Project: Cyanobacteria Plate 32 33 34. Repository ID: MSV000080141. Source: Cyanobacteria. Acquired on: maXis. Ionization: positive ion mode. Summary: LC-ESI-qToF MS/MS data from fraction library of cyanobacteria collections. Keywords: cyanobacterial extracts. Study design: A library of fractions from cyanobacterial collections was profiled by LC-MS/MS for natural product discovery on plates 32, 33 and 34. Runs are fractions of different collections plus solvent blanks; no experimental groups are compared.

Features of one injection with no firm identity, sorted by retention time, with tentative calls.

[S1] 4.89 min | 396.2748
105.070 ... 8.26 "C8H9+" | 123.081 ... 4.53 "C8H11O+" | 133.065 ... 23.75 "C9H9O+" | 151.076 ... 100.00 "C9H11O2+" | 152.079 ... 7.82 |
161.133 ... 7.83 "C12H17+" | 179.143 ... 11.59 "C12H19O+" | 347.221 ... 4.37 "C21H31O4+"
Annotation: C22H38NO5+; most likely C22H34O5 as [M+NH4]+. No structure assigned. Confidence 0.88.

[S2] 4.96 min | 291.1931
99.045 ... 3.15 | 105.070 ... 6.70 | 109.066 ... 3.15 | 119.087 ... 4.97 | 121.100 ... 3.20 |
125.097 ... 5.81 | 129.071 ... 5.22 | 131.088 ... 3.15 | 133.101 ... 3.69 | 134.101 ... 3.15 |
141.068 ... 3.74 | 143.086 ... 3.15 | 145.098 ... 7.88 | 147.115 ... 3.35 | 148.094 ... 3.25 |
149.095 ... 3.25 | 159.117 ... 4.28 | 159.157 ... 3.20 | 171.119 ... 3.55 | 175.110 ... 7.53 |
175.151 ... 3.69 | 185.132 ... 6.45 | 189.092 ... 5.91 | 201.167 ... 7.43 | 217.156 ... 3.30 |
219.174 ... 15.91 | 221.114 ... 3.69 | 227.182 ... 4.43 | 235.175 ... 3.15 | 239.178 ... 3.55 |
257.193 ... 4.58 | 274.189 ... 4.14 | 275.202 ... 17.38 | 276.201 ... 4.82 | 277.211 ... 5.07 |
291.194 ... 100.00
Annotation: Best ion formula, uncertain: C16H28NaO3+. This ion alone may not settle the call.

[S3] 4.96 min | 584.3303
135.080 ... 6.60 "C9H11O+" | 151.035 ... 3.92 "C3H7N2O5+" | 161.060 ... 9.77 "C10H9O2+" | 207.031 ... 2.33 | 223.130 ... 3.95 |
226.046 ... 3.74 | 227.115 ... 2.86 "C12H16N2NaO+" | 232.088 ... 4.80 | 253.107 ... 2.36 "C13H17O5+" | 274.143 ... 15.98 |
275.144 ... 2.93 | 291.190 ... 7.31 "C13H27N2O5+" | 292.195 ... 3.14 | 300.137 ... 3.95 | 309.202 ... 4.09 |
315.192 ... 3.56 | 318.109 ... 2.36 | 344.191 ... 24.13 | 345.198 ... 6.92 "C14H30N2NaO6+" | 398.220 ... 11.40 |
398.720 ... 3.56 | 406.208 ... 2.29 "C22H29N3NaO3+" | 426.232 ... 4.23 | 448.239 ... 3.28 "C21H35N3NaO6+" | 454.230 ... 5.54 "C23H33N3NaO5+" |
455.231 ... 3.42 | 584.331 ... 100.00 "C30H47N3NaO7+ precursor"
Annotation: Best ion formula, uncertain: C30H47N3NaO7+. This scan alone may not settle the call. Confidence 0.72.

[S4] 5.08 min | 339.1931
128.060 ... 11.29 | 129.067 ... 5.27 | 133.099 ... 6.76 | 135.079 ... 6.43 "C7H12NaO+" | 137.097 ... 6.84 "C9H13O+" |
143.085 ... 7.09 "C11H11+" | 157.100 ... 5.44 "C12H13+" | 159.080 ... 9.39 "C11H11O+" | 173.098 ... 6.18 | 195.115 ... 6.51 |
281.192 ... 10.79 | 303.232 ... 5.35 | 323.196 ... 10.87 | 337.109 ... 23.56 | 339.193 ... 100.00 "C20H28NaO3+ precursor"
Annotation: Best ion formula, uncertain: C20H28NaO3+. Confidence 0.81.

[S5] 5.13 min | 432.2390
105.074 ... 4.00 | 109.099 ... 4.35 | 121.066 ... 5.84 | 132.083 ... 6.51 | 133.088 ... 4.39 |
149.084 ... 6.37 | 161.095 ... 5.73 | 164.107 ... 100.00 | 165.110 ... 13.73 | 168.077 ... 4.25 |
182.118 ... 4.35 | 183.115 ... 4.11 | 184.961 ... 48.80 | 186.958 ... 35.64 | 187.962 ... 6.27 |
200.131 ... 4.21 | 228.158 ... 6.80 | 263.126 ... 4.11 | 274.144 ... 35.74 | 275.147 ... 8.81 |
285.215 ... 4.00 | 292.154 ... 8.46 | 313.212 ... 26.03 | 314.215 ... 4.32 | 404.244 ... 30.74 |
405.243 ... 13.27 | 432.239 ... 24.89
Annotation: Precursor loses CO to 404.244. Low-mass fragments fit 121.066 C8H9O+.

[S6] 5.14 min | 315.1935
105.070 ... 11.93 "C8H9+" | 109.066 ... 7.57 | 117.071 ... 9.97 "C9H9+" | 119.086 ... 7.18 "C9H11+" | 122.097 ... 5.13 |
128.062 ... 4.52 "C10H8+•" | 129.070 ... 10.64 "C10H9+" | 131.085 ... 5.96 "C10H11+" | 132.089 ... 4.46 | 141.070 ... 12.31 "C11H9+" |
143.086 ... 7.44 "C11H11+" | 144.089 ... 5.42 | 145.101 ... 5.64 "C11H13+" | 147.082 ... 4.26 | 149.057 ... 5.03 "C7H10NaO2+" |
149.094 ... 7.95 "C8H14NaO+" | 155.083 ... 6.22 | 157.101 ... 6.45 "C12H13+" | 159.117 ... 11.06 "C12H15+" | 161.133 ... 4.36 "C12H17+" |
166.077 ... 6.54 | 168.095 ... 4.46 | 169.101 ... 6.57 "C13H13+" | 171.114 ... 4.26 | 175.109 ... 7.82 "C10H16NaO+" |
181.101 ... 8.44 | 183.115 ... 14.21 | 185.137 ... 5.19 | 197.133 ... 6.06 "C15H17+" | 209.131 ... 12.38 |
215.145 ... 6.09 | 243.173 ... 5.26 | 299.200 ... 7.73 | 313.178 ... 5.03 | 313.240 ... 4.36 |
315.194 ... 100.00 "C18H28NaO3+ precursor"
Annotation: Best ion formula, uncertain: C18H28NaO3+. Confidence 0.81.

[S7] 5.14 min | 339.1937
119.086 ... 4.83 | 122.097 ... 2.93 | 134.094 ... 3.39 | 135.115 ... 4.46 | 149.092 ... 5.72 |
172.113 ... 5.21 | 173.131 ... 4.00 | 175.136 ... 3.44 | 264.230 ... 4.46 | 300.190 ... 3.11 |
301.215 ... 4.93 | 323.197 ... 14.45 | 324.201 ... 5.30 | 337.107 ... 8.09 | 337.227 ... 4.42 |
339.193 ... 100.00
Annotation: Best ion formula, uncertain: C20H28NaO3+. This scan alone may not settle the call.

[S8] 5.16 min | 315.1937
91.053 ... 3.58 "C7H7+" | 105.071 ... 6.59 | 108.960 ... 3.41 | 117.071 ... 7.36 | 119.085 ... 3.61 "C9H11+" |
122.096 ... 4.30 | 129.070 ... 4.38 "C10H9+" | 131.084 ... 6.68 | 135.081 ... 5.36 "C9H11O+" | 135.116 ... 2.92 "C10H15+" |
139.073 ... 3.38 "C6H12NaO2+" | 141.069 ... 10.42 "C11H9+" | 142.076 ... 4.30 | 143.086 ... 4.98 "C11H11+" | 145.101 ... 3.24 "C11H13+" |
149.060 ... 5.79 "C9H9O2+" | 155.085 ... 5.53 "C12H11+" | 157.100 ... 8.42 "C12H13+" | 159.117 ... 6.19 "C12H15+" | 168.091 ... 3.15 |
169.103 ... 5.01 | 173.138 ... 4.58 | 182.095 ... 2.69 | 183.119 ... 4.35 | 184.123 ... 2.78 |
197.131 ... 4.27 "C15H17+" | 201.130 ... 2.52 | 203.108 ... 4.98 "C13H15O2+" | 209.133 ... 3.44 "C16H17+" | 215.141 ... 4.04 "C13H20NaO+" |
223.149 ... 2.81 "C17H19+" | 243.175 ... 3.61 "C17H23O+" | 263.180 ... 2.66 | 279.234 ... 6.56 | 299.199 ... 3.01 |
315.193 ... 100.00 "C18H28NaO3+ precursor"
Annotation: Best ion formula, uncertain: C18H28NaO3+. This scan alone may not settle the call. Confidence 0.79.

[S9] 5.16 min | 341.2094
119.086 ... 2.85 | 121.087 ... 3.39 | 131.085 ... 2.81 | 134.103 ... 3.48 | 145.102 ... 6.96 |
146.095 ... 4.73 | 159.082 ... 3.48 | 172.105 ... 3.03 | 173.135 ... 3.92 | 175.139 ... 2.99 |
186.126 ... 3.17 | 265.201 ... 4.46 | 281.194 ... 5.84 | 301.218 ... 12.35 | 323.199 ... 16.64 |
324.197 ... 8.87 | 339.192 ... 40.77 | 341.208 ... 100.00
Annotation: Best ion formula, uncertain: C20H30NaO3+. This scan alone may not settle the call.

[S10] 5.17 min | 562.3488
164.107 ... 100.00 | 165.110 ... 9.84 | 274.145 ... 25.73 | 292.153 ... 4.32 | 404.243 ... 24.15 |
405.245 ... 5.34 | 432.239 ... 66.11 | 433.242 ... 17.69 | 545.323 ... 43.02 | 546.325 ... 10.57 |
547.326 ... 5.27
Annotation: Tentative formulas, best first: C30H48N3O7+, score 0.79; C28H49N3NaO7+, score 0.11. Under C30H48N3O7+: main product ions: 545.323 C30H45N2O7+, 432.239 C24H34NO6+, 404.243 C23H34NO5+, 292.153 C16H22NO4+, 274.145 C16H20NO3+, 164.107 C10H14NO+. Precursor loses NH3 to 545.323.

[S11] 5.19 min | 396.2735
95.083 ... 5.54 | 105.068 ... 13.26 | 123.081 ... 8.68 "C8H11O+" | 133.064 ... 22.53 "C9H9O+" | 133.099 ... 5.89 |
143.087 ... 4.41 | 151.075 ... 100.00 "C9H11O2+" | 152.079 ... 12.94 | 161.130 ... 6.17 | 169.086 ... 7.44 "C9H13O3+" |
179.143 ... 20.21 "C12H19O+" | 197.151 ... 6.60 | 279.213 ... 4.06 | 296.294 ... 6.46 "C19H38NO+" | 347.223 ... 5.26 "C21H31O4+" |
394.195 ... 4.73
Annotation: C22H38NO5+; most likely C22H34O5 as [M+NH4]+. No structure assigned. Confidence 0.86.

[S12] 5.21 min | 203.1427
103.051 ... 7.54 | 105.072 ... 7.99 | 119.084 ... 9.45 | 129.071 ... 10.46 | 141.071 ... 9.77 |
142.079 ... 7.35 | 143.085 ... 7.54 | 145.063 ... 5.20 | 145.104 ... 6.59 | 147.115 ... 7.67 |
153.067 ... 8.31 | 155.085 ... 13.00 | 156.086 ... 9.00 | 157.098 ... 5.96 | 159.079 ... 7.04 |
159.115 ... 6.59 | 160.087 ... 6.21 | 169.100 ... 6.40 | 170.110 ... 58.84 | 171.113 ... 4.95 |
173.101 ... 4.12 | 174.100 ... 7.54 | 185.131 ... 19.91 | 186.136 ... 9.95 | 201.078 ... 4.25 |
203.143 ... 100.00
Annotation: Precursor loses H2O to 185.131. Low-mass fragments fit 143.085 C11H11+.

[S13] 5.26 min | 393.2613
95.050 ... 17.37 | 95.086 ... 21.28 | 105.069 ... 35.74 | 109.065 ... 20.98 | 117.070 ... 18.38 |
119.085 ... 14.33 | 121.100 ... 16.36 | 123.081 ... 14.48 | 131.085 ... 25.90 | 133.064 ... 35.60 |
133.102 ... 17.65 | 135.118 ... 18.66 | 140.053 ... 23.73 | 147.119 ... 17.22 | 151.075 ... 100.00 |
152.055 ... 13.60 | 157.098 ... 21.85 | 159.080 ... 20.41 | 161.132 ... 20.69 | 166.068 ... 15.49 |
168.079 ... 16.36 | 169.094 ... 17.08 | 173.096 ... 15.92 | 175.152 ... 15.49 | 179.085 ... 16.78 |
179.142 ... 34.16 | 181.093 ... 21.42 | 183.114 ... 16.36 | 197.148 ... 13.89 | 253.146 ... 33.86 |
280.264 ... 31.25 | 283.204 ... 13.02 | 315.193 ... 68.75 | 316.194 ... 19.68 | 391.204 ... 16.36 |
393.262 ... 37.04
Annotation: Low-mass fragments fit 161.132 C12H17+, 135.118 C10H15+, 133.102 C10H13+, 131.085 C10H11+, 123.081 C8H11O+, 119.085 C9H11+, 117.070 C9H9+, 109.065 C7H9O+, 105.069 C8H9+, 95.086 C7H11+, 95.050 C6H7O+.

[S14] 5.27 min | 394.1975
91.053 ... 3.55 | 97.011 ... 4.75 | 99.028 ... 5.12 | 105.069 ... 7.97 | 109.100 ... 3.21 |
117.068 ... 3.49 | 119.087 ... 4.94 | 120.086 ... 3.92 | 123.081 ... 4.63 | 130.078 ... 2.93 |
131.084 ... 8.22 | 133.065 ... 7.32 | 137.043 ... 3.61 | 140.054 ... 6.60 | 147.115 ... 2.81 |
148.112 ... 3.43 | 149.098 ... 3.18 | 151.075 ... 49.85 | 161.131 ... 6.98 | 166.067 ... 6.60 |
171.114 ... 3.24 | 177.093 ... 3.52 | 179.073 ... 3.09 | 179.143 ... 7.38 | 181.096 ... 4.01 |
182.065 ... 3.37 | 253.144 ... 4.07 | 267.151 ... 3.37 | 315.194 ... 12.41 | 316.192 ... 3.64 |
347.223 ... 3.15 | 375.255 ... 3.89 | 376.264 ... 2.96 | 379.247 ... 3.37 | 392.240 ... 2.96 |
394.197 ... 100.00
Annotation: Low-mass fragments fit 148.112 C10H14N+, 123.081 C8H11O+, 105.069 C8H9+.

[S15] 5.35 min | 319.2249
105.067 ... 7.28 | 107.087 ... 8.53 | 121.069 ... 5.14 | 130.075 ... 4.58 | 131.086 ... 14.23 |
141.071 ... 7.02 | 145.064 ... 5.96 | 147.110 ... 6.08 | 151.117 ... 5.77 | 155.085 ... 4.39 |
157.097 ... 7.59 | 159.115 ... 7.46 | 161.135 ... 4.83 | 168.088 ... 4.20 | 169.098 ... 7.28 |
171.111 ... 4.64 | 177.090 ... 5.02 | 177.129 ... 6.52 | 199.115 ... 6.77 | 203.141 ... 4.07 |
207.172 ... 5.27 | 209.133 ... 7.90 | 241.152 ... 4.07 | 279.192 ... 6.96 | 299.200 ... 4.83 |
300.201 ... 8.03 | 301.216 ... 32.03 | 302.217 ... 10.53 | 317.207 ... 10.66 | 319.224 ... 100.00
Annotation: Best ion formula, uncertain: C18H32NaO3+. This scan alone may not settle the call.

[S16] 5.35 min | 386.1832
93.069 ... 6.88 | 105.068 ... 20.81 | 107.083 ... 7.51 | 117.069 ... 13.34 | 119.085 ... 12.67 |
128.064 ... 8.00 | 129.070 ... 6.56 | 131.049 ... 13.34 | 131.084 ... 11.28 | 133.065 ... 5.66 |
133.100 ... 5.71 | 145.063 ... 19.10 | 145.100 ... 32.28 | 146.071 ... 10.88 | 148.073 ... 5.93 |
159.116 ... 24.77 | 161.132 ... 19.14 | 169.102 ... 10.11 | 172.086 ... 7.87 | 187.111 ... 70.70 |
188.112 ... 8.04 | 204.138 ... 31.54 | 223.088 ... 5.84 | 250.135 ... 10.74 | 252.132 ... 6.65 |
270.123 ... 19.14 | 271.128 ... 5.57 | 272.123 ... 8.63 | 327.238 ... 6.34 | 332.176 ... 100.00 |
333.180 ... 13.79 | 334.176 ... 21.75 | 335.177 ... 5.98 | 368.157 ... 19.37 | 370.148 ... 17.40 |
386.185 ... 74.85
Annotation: Low-mass fragments fit 169.102 C13H13+, 161.132 C12H17+, 145.100 C11H13+, 129.070 C10H9+, 119.085 C9H11+, 117.069 C9H9+.
